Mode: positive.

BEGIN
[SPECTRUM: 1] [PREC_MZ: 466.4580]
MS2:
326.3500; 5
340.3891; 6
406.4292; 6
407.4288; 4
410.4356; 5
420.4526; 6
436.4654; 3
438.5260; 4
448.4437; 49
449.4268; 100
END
Best ion formula, uncertain: C30H60NO2+. tR 54.7 min.

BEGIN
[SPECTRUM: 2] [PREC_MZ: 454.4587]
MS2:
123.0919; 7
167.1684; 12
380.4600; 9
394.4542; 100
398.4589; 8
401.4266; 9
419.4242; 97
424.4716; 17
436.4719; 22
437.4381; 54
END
Best ion formula, uncertain: C29H60NO2+. tR 54.8 min.

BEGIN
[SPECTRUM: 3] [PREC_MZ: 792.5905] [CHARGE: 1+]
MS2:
184.0608; 64
605.6085; 4
606.5997; 6
607.5864; 27
651.5673; 100 C44H75O3+
734.5606; 4
END
Best ion formula, uncertain: C46H83NO7P+. (p = 0.55). tR 55.1 min.

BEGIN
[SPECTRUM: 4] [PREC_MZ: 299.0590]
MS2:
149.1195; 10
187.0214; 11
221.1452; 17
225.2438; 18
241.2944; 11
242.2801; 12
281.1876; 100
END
Best ion formula, uncertain: C12H16N2O3PS+. tR 56.1 min.

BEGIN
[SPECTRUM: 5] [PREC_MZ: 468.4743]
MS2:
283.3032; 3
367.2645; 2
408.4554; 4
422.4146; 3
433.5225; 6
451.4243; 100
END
Best ion formula, uncertain: C30H62NO2+. Much of the strong signal is not assigned to this ion. tR 56.2 min.

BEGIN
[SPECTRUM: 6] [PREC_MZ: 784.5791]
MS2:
146.9812; 13
184.0726; 100 C5H15NO4P+
185.0761; 2
579.5241; 6
600.5020; 3
601.5058; 13
725.4971; 9
784.5731; 9 C44H83NO8P+ (precursor)
END
Best ion formula, uncertain: C44H83NO8P+. This scan alone may not settle the call. (p = 0.64). tR 56.5 min.

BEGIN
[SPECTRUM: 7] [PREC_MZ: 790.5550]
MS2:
124.9994; 2
164.0074; 4
184.0725; 100 C5H15NO4P+
185.0760; 33
186.0768; 34
187.0801; 8
605.5467; 9 C39H73O4+
649.5143; 9 C36H74O7P+
731.4971; 2
END
Tentatively the lipid PS 36:1 (C42H80NO10P, [M+H]+). The call may need more than this one scan. (p = 0.59). tR 57.0 min.

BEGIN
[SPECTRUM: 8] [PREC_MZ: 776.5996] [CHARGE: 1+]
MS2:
184.0500; 100 C12H8O2+•
185.0412; 25
186.0491; 8
364.2416; 2
387.2667; 6 C28H35O+
390.2363; 25 C23H34O5+•
416.3878; 3
758.5649; 7
END
Best ion formula, uncertain: C46H82NO8+. This scan alone may not settle the call. (p = 0.79). tR 57.4 min.

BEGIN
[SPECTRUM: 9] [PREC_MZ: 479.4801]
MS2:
97.1005; 20 C7H13+
109.1005; 41 C8H13+
111.1162; 21 C8H15+
123.1162; 25 C9H15+
125.0955; 15 C8H13O+
149.1318; 35 C11H17+
151.1474; 20 C11H19+
191.1785; 16 C14H23+
461.4689; 15 C32H61O+ (H2O lost)
479.4788; 100 C32H63O2+ (precursor)
END
Best ion formula, uncertain: C32H63O2+. This scan alone may not settle the call. (p = 0.78). tR 57.8 min.

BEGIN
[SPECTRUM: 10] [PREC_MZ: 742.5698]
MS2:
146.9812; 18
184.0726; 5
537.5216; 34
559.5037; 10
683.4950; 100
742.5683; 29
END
Mass differences fit C3H9N to 683.4950. Ranked ion formulas (unconfirmed): C40H82NNaO7P+ (100% of fragment height). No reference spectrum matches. tR 57.8 min.

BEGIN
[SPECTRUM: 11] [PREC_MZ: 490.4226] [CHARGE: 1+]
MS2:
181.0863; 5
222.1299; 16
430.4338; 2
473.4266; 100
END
Best ion formula, uncertain: C31H56NO3+. tR 58.2 min.

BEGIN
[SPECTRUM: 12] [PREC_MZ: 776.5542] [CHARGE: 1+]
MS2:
294.3625; 2
385.2974; 33 C25H39NO2+•
392.3039; 100
392.9369; 3
635.5554; 4
758.6350; 15
END
Ion formula C45H79NO7P+; adduct and structure open. Class: Glycerophospholipids. This scan alone may not settle the call. (p = 0.98). tR 58.4 min.

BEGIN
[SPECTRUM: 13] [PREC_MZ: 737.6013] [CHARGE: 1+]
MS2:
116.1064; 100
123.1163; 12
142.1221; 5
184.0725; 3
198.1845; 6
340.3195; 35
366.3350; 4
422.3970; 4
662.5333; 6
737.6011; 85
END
Small ions: 123.1163 C9H15+. Ranked ion formulas (unconfirmed): C43H81N2O7+ (100% of fragment height). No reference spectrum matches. tR 58.4 min.

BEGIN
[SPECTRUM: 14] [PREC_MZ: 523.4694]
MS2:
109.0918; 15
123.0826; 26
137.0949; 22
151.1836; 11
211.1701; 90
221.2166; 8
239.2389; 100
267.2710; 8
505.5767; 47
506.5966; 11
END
Ion formula C33H63O4+; adduct and structure open. This scan alone may not settle the call. tR 59.2 min.

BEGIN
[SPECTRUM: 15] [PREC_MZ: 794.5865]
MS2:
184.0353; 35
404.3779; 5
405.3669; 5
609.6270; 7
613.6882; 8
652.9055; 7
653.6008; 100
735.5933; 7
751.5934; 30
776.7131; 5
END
Best ion formula, uncertain: C42H85NO10P+. tR 59.6 min.

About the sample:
Species: Homo sapiens
Instrument: LTQ Orbitrap Velos
Treatment: icMERS-CoV infection
Extract: MPLEx chloroform phase (lipids)
Material: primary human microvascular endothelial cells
Time: 36 h
Method: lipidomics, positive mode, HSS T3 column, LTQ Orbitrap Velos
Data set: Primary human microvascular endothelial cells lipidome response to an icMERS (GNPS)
